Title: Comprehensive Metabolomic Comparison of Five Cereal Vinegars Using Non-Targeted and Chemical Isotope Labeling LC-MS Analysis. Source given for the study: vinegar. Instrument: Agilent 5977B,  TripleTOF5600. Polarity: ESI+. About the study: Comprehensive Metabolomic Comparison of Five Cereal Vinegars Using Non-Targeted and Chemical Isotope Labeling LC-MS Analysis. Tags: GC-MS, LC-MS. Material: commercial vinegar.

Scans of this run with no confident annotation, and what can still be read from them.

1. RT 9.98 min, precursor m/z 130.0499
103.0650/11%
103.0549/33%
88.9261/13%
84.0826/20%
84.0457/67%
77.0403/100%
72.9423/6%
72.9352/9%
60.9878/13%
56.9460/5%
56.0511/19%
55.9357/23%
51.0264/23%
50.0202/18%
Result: The ion is C5H8NO3+.

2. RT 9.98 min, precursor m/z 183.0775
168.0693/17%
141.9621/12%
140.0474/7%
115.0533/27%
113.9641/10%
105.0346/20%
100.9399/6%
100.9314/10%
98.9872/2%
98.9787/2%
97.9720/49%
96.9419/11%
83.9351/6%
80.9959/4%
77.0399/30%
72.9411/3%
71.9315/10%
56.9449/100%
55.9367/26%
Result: Best ion formula, uncertain: C6H16O4P+. This spectrum alone may not be enough to confirm it. Some main peaks are unassigned, so the spectrum may be mixed.

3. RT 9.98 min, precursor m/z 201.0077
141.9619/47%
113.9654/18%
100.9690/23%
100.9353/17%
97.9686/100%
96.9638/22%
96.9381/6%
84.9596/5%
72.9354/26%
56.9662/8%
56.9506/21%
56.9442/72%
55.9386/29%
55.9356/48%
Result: Reads as inorganic or metal-containing ion. Estimated probability 0.80.

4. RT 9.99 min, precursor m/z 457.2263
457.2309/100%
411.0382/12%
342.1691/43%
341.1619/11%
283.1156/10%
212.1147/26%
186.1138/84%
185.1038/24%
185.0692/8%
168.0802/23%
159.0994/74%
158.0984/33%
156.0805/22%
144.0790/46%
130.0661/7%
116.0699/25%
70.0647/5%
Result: Fragments with one fitting formula: 156.0805 C11H10N+, 130.0661 C9H8N+, 116.0699 C5H10NO2+, 70.0647 C4H8N+.

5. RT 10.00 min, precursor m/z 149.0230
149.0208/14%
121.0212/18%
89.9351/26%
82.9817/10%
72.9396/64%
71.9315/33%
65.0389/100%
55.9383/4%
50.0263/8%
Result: The ion is C8H5O3+. May be an in-source fragment. Some main peaks are unassigned, so the spectrum may be mixed.

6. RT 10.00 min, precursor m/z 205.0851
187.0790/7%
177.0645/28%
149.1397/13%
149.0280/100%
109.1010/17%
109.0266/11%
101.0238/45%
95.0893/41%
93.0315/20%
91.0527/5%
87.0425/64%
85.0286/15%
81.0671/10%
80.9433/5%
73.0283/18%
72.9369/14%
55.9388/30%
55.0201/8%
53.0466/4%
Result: Fragments with one fitting formula: 109.1010 C8H13+, 101.0238 C4H5O3+, 85.0286 C4H5O2+, 73.0283 C3H5O2+.

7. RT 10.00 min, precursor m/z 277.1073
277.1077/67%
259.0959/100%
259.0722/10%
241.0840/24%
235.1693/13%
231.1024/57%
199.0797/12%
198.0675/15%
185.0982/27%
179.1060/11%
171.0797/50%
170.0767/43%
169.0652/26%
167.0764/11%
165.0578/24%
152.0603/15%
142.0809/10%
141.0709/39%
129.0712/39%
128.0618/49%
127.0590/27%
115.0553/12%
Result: Likely formula C15H16O5 ([M+H]+, ion C15H17O5+). Estimated probability 0.82.
Fragment ions: 115.0553 = C9H7+ (C6H10O5 lost); 128.0618 = C10H8+•; 129.0712 = C10H9+ (C5H8O5 lost); 141.0709 = C11H9+ (C4H8O5 lost); 169.0652 = C12H9O+ (C3H8O4 lost); 171.0797 = C12H11O+ (C3H6O4 lost); 179.1060 = C11H15O2+ (C4H2O3 lost); 198.0675 = C13H10O2+•; 231.1024 = C14H15O3+ (CH2O2 lost); 259.0959 = C15H15O4+ (H2O lost); 277.1077 = precursor

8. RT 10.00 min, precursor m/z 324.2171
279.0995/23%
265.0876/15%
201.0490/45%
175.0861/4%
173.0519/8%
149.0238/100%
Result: Likely formula C18H26O4 ([M+NH4]+, ion C18H30NO4+). Class: Benzene and substituted derivatives. Estimated probability 0.84.
Fragment ions: 149.0238 = C8H5O3+ (C10H25NO lost)
Ranked candidates for C18H26O4 [M+NH4]+: Dipentyl phthalate, CCCCCOC(=O)c1ccccc1C(=O)OCCCCC, p=30%; Diisopentyl phthalate, CC(C)CCOC(=O)c1ccccc1C(=O)OCCC(C)C, p=5%; Monoisodecyl phthalate, CC(C)CCCCCCCOC(=O)c1ccccc1C(=O)O, p=5%; CCC(C)COC(=O)c1ccccc1C(=O)OCC(C)CC, p=4%; something else, p=56%

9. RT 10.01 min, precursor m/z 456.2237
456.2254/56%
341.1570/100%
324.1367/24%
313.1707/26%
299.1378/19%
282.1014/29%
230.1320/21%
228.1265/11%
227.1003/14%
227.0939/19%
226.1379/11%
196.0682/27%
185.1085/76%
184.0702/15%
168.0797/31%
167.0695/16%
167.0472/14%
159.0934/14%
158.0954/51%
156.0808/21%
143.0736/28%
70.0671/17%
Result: Fragments with one fitting formula: 156.0808 C11H10N+.

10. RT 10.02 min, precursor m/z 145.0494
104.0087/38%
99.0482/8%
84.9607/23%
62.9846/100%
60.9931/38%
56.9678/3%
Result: The ion is C6H9O4+. Some main peaks are unassigned, so the spectrum may be mixed.

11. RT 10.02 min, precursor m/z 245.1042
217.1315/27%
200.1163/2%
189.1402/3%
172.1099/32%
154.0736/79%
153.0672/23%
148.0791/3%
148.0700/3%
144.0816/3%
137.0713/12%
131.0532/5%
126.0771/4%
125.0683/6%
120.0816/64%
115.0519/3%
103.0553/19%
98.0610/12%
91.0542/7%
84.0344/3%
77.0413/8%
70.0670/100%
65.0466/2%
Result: Fragments with one fitting formula: 120.0816 C8H10N+, 103.0553 C8H7+, 98.0610 C5H8NO+, 91.0542 C7H7+. Possible markers: 120.0816 (phenylalanine immonium).

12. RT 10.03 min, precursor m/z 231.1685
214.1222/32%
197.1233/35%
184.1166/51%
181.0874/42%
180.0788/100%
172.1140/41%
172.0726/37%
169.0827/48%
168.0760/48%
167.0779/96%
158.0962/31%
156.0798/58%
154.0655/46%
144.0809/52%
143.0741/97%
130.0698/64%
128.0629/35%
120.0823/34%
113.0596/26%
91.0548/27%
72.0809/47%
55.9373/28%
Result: The ion is C11H23N2O3+. This scan alone may not settle the call. Some main peaks are unassigned, so the spectrum may be mixed.

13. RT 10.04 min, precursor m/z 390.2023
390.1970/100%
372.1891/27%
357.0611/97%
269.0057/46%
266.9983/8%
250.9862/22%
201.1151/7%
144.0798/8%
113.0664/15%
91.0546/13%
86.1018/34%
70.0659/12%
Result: Fragments with one fitting formula: 91.0546 C7H7+, 70.0659 C4H8N+.

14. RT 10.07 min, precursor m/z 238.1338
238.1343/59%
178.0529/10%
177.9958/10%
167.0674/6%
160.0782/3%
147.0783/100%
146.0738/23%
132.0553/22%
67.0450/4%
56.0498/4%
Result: Likely formula C15H15N3 ([M+H]+, ion C15H16N3+). Estimated probability 0.85.
Fragment ions: 132.0553 = C7H6N3+ (C8H10 lost); 147.0783 = C8H9N3+•; 238.1343 = precursor
Ranked candidates for C15H15N3 [M+H]+: 2-(2-phenylethyl)-3H-benzimidazol-5-amine, Nc1ccc2nc(CCc3ccccc3)[nH]c2c1, p=15%; something else, p=85%

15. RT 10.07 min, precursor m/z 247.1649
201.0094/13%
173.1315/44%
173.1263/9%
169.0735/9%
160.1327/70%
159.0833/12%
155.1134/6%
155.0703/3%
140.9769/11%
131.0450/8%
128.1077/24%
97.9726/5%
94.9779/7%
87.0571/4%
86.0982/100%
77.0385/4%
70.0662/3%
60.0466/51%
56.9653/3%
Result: The ion is C11H23N2O4+. This ion alone may not settle the call. Some main peaks are unassigned, so the spectrum may be mixed.

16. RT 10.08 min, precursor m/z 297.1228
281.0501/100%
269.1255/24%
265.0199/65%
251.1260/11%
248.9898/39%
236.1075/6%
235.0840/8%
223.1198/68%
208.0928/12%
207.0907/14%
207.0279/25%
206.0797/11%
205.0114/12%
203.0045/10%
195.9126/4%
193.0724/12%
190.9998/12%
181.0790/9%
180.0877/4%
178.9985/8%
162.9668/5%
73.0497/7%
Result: Best ion formula, uncertain: C17H17N2O3+. Some main peaks are unassigned, so the spectrum may be mixed.

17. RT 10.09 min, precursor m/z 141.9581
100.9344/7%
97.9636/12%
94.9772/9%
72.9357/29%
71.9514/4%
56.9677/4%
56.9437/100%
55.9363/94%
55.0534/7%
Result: Reads as inorganic or metal-containing ion. Estimated probability 0.80.

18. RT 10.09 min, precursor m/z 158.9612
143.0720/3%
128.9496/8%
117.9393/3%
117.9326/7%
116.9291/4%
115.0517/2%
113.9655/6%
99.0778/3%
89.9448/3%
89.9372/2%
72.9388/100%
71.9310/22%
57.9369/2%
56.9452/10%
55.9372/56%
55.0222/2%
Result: Reads as inorganic or metal-containing ion. Estimated probability 0.80.

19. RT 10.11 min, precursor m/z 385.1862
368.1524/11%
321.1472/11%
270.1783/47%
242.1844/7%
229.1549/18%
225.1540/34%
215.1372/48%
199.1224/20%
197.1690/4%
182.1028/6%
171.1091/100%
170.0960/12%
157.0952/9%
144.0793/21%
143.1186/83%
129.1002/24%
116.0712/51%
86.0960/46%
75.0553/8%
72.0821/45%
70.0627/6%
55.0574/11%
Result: Fragments with one fitting formula: 116.0712 C5H10NO2+, 86.0960 C5H12N+, 75.0553 C2H7N2O+, 72.0821 C4H10N+. Possible markers: 86.0960 (leucine or isoleucine immonium).

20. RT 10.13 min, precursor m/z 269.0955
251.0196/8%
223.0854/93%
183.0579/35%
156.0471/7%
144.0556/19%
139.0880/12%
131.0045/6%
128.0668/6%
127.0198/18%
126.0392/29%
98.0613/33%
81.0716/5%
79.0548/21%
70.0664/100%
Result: Fragments with one fitting formula: 98.0613 C5H8NO+, 79.0548 C6H7+, 70.0664 C4H8N+. Possible markers: 70.0664 (proline immonium).

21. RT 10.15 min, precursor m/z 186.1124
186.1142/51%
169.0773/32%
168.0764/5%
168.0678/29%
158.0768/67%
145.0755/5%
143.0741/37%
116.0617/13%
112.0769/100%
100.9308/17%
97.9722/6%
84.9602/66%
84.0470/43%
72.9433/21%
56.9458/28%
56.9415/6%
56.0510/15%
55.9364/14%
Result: The ion is C9H16NO3+. Some main peaks are unassigned, so the spectrum may be mixed.

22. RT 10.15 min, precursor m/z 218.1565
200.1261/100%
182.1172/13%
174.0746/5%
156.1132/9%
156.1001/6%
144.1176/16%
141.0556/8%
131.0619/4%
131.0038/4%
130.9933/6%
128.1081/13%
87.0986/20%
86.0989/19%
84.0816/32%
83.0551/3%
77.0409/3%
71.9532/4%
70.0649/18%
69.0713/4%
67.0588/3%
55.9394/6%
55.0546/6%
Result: Fragments with one fitting formula: 128.1081 C7H14NO+, 84.0816 C5H10N+, 70.0649 C4H8N+, 55.0546 C4H7+. Possible markers: 84.0816 (lysine or pipecolate immonium), 70.0649 (proline immonium).
